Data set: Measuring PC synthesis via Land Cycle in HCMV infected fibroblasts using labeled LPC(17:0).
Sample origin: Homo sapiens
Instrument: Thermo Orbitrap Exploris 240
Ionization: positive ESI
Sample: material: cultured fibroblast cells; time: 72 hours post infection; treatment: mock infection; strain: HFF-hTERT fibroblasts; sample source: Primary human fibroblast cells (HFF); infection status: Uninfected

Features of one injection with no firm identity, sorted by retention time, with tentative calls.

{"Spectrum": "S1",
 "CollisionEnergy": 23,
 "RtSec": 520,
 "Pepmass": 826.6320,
 "msms": [[184.073, 10000, "C5H15NO4P+"], [185.077, 257], [686.616, 2024]]}
Result: C47H89NO8P+; most likely C47H88NO8P as [M+H]+. No structure assigned. (p = 0.83) The spectrum may be mixed.

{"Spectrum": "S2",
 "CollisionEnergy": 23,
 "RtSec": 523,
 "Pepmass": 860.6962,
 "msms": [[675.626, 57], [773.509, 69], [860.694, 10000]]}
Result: Best ion formula, uncertain: C50H95NNaO8+. This ion alone may not settle the call.

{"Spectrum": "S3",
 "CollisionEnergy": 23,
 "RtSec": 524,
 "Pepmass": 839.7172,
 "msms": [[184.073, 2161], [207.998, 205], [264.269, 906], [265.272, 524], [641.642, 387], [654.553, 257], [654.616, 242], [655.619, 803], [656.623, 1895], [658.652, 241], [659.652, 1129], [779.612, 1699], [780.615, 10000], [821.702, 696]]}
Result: Ion formula C50H96NO8+; adduct and structure open. What was isolated is the M+1 isotope of that ion. The spectrum may be mixed.

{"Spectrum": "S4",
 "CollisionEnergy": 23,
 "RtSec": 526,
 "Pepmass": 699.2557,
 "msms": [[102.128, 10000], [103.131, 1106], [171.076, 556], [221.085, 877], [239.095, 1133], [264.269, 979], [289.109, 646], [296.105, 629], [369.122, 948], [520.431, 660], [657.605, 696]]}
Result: No confident match or formula. The spectrum may be mixed.

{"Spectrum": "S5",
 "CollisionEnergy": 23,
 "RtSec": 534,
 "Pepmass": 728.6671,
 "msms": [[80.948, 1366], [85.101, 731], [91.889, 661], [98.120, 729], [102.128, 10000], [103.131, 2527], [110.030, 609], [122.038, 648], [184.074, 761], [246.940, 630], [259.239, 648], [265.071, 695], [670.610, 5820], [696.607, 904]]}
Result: Best ion formula, uncertain: C44H88NO6+. What was isolated is the M+2 isotope of that ion. (p = 0.62)

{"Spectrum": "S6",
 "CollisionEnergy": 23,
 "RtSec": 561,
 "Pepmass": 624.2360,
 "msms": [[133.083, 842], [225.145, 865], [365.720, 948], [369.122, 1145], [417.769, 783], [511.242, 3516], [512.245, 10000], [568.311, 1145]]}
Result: Unknown.

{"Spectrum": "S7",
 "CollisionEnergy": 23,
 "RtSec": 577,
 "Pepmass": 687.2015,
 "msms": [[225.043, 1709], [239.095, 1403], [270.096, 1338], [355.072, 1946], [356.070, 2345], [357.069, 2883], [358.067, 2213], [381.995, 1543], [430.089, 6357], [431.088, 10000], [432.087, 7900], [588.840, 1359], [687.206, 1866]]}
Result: Unknown.

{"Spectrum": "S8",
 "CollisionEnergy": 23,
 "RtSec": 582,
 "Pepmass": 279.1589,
 "msms": [[88.978, 1158], [124.914, 1068], [149.023, 10000, "C8H5O3+ (C8H18O lost)"], [167.034, 2323, "C8H7O4+ (C8H16 lost)"]]}
Result: C16H23O4+; most likely C16H22O4 as [M+H]+. No structure assigned. (p = 0.78).
Candidates for C16H22O4 [M+H]+, with the chance of each: 0.28 Octyl hydrogen phthalate, CCCCCCCCOC(=O)c1ccccc1C(=O)O | 0.05 Diisobutyl phthalate, CC(C)COC(=O)c1ccccc1C(=O)OCC(C)C | 0.05 Dibutyl phthalate, CCCCOC(=O)c1ccccc1C(=O)OCCCC | 0.62 something else

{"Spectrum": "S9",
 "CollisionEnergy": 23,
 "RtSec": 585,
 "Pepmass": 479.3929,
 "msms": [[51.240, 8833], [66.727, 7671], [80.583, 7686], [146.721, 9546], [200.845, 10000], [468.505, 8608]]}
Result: Best ion formula, uncertain: C29H52NO4+. What was isolated is the M+1 isotope of that ion.

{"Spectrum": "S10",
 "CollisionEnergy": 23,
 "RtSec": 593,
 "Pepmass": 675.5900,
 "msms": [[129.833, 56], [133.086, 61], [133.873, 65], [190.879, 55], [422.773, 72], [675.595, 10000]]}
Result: Likely inorganic or metal-containing ion. (p = 0.65)

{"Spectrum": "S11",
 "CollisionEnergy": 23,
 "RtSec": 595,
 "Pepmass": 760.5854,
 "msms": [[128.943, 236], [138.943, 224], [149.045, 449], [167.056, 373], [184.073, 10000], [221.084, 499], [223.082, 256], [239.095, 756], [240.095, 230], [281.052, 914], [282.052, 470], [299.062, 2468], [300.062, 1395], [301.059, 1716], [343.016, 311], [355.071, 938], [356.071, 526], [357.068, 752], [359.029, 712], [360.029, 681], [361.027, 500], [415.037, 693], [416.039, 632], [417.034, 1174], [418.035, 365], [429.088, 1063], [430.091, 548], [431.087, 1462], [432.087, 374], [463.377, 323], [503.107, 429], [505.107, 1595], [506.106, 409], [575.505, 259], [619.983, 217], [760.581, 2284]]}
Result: C42H83NO8P+; most likely C42H82NO8P as [M+H]+. No structure assigned. The spectrum may be mixed.

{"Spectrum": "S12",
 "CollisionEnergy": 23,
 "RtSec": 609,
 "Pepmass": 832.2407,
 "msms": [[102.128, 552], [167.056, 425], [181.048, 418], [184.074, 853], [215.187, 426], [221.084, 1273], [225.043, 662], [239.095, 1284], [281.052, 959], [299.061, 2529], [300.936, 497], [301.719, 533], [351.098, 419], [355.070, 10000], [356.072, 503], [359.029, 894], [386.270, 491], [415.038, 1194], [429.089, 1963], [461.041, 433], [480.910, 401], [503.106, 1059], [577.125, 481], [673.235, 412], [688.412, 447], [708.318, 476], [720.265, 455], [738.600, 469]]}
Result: Likely siloxane background ion. (p = 0.95)

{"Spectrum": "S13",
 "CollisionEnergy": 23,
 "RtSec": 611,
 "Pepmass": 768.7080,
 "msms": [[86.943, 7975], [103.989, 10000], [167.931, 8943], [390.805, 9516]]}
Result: Best ion formula, uncertain: C47H94NO6+.

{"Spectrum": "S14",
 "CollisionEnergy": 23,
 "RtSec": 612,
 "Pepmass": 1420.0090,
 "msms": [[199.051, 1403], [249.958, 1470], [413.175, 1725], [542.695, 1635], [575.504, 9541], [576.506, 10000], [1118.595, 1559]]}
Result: Best ion formula, uncertain: C77H146NO17P2+. What was isolated is the M+1 isotope of that ion.

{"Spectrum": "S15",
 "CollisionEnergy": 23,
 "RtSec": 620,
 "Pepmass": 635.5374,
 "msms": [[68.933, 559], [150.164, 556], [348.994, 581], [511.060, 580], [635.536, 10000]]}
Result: Ion formula C41H72NaO3+; adduct and structure open. This ion alone may not settle the call.

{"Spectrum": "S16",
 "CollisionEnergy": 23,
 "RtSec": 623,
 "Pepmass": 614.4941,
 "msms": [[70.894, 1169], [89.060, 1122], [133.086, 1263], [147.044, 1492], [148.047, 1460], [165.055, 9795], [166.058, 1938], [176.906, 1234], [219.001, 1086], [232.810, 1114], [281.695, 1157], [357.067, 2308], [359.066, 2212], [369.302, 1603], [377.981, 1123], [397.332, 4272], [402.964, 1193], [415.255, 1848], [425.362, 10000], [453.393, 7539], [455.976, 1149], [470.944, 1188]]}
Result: No confident match or formula. The spectrum may be mixed.
